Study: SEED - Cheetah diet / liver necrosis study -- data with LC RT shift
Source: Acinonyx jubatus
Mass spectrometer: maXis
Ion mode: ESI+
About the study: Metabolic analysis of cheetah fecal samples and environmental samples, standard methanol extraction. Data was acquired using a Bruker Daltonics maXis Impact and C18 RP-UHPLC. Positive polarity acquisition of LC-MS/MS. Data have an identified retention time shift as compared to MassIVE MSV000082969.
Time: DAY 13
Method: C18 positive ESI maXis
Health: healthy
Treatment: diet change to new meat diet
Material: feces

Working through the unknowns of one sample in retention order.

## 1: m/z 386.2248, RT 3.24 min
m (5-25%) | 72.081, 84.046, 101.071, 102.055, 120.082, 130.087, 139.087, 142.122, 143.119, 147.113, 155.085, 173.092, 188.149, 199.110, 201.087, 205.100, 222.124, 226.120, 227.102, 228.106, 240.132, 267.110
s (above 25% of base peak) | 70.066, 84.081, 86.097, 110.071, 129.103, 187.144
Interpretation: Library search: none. Formula: undetermined. Fragments with one fitting formula: 173.092 C7H13N2O3+, 147.113 C6H15N2O2+, 143.119 C7H15N2O+, 139.087 C7H11N2O+, 130.087 C6H12NO2+, 129.103 C6H13N2O+, 110.071 C5H8N3+, 102.055 C4H8NO2+, 101.071 C4H9N2O+, 86.097 C5H12N+, 84.081 C5H10N+, 72.081 C4H10N+, 70.066 C4H8N+.

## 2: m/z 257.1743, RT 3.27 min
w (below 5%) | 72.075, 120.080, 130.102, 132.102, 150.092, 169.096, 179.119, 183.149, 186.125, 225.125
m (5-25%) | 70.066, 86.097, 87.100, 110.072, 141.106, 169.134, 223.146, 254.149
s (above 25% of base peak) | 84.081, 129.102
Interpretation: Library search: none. Formula: undetermined. Fragments with one fitting formula: 110.072 C5H8N3+, 86.097 C5H12N+, 84.081 C5H10N+, 70.066 C4H8N+.

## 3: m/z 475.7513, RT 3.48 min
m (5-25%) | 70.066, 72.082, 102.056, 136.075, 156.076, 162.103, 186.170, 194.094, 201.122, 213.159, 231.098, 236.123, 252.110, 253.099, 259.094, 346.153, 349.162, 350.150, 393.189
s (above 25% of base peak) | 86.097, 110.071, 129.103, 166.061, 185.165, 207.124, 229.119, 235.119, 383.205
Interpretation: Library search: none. Formula: undetermined. Fragments with one fitting formula: 156.076 C6H10N3O2+, 129.103 C6H13N2O+, 110.071 C5H8N3+, 102.056 C4H8NO2+, 86.097 C5H12N+, 72.082 C4H10N+, 70.066 C4H8N+.

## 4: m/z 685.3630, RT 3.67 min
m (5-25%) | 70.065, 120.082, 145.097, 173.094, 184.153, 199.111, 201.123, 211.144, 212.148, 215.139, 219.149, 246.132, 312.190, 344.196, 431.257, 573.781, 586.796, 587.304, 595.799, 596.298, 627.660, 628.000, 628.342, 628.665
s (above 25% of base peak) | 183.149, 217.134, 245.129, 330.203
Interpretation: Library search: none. Formula: undetermined. Fragments with one fitting formula: 145.097 C6H13N2O2+, 120.082 C8H10N+, 70.065 C4H8N+.

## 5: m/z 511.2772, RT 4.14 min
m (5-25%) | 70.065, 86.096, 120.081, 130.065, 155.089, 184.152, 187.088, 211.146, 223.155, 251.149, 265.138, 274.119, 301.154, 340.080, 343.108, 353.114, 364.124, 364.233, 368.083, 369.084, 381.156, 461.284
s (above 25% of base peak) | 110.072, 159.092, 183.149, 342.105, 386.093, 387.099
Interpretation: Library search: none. Formula: undetermined. Fragments with one fitting formula: 159.092 C10H11N2+, 130.065 C9H8N+, 120.081 C8H10N+, 110.072 C5H8N3+, 86.096 C5H12N+, 70.065 C4H8N+.

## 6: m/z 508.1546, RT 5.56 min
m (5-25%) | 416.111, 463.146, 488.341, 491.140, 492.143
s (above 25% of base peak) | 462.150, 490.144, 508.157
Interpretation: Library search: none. Formula: undetermined. Precursor loses H2O to 490.144, CH2O2 to 462.150.

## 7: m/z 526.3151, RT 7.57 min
w (below 5%) | 95.086, 106.051, 125.000 [C2H6O4P+], 267.272, 343.311, 421.275, 506.363
m (5-25%) | 86.098, 88.041, 98.985 [H4O4P+], 104.108 [C5H14NO+], 155.010 [C3H8O5P+], 173.020, 185.075, 342.309, 354.303, 524.371
s (above 25% of base peak) | 184.074 [C5H15NO4P+], 341.305 [C21H41O3+ (C3H8NO6P lost)]
Interpretation: Tentatively the lipid LPS 18:0 (C24H48NO9P, [M+H]+). Confidence 0.58.

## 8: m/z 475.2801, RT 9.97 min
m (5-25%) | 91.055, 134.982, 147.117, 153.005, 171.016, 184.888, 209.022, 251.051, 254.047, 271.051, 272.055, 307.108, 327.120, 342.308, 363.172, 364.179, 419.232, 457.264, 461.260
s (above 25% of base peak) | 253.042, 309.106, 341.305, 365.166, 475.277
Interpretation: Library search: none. Formula: undetermined. Fragments with one fitting formula: 147.117 C11H15+, 91.055 C7H7+.

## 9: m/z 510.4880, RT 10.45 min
w (below 5%) | 82.068, 225.241, 250.253, 363.786
m (5-25%) | 224.237 [C15H30N+], 237.242, 252.268, 254.249 [C16H32NO+], 255.250
s (above 25% of base peak) | 236.238 [C16H30N+], 264.269 [C18H34N+]
Interpretation: Likely the lipid Cer 32:1;O2 (C32H63NO3, [M+H]+). Confidence 0.82.

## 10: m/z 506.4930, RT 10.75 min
w (below 5%) | 117.959, 264.270 [C18H34N+], 282.277
m (5-25%) | 238.250, 251.255, 268.262
s (above 25% of base peak) | 250.253 [C17H32N+]
Interpretation: Tentatively the lipid Cer 33:1;O2 (C33H65NO3, [M+H-H2O]+). Another ion of the same compound would help confirm this. Confidence 0.56.

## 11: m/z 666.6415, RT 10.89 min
w (below 5%) | 253.272, 266.277, 296.292, 300.287, 384.384, 495.255, 619.605, 649.643, 650.633
m (5-25%) | 115.965, 252.268 [C17H34N+], 265.273, 280.299, 282.277, 283.282, 292.300 [C20H38N+], 551.311, 618.611, 630.618 [C42H80NO2+ (2 H2O lost)], 631.629, 648.630 [C42H82NO3+ (H2O lost)]
s (above 25% of base peak) | 264.269 [C18H34N+]
Interpretation: Tentatively the lipid Cer 42:1;O3 (C42H83NO4, [M+H]+). Confidence 0.50.

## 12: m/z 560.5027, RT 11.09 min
w (below 5%) | 115.966
m (5-25%) | 117.960, 265.274, 281.293, 299.304, 309.336, 327.339
s (above 25% of base peak) | 264.270 [C18H34N+], 282.281 [C18H36NO+], 310.312 [C20H40NO+], 560.500 [precursor]
Interpretation: Likely the lipid Cer 34:1;O2 (C34H67NO3, [M+Na]+). Another ion of the same compound would help confirm this. Confidence 0.73.

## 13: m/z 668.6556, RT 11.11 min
w (below 5%) | 95.087 [C7H11+], 239.244, 254.279, 270.282, 328.319, 368.391 [C24H50NO+]
m (5-25%) | 115.966, 117.959, 283.282, 292.301 [C20H38N+], 293.300, 300.293, 310.313, 313.269, 318.302 [C18H40NO3+], 384.380, 630.614, 632.623, 648.623, 650.645 [C42H84NO3+ (H2O lost)], 651.649, 652.651, 668.657 [precursor]
s (above 25% of base peak) | 252.267, 264.270 [C18H34N+], 265.273, 282.280 [C18H36NO+]
Interpretation: Tentatively the lipid Cer 42:0;O3 (C42H85NO4, [M+H]+). Confidence 0.53.

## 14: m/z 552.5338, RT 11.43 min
w (below 5%) | 83.084, 516.509
m (5-25%) | 115.962, 117.962, 236.237, 238.254, 251.255, 252.267, 265.271, 268.267, 278.281, 282.282, 283.282, 318.791, 336.808, 363.781, 381.799, 408.786, 426.795, 427.802, 444.810, 453.779, 471.790, 534.522
s (above 25% of base peak) | 250.253, 264.269, 550.629
Interpretation: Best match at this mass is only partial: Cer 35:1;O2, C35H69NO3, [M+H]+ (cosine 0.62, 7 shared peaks). Candidate ion formulas, none certain: C35H70NO3+, score 0.52. The first would be C35H69NO3 as [M+H]+. Assuming C35H70NO3+: peaks explained: 264.269 C18H34N+, 250.253 C17H32N+, 238.254 C16H32N+, 236.237 C16H30N+.

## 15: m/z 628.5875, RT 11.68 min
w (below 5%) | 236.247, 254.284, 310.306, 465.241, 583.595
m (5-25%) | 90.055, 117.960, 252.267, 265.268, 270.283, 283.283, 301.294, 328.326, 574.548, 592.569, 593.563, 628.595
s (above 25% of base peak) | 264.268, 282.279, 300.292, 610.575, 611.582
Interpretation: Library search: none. Formula: undetermined. Precursor loses 2 H2O to 592.569. Fragments with one fitting formula: 90.055 C3H8NO2+.
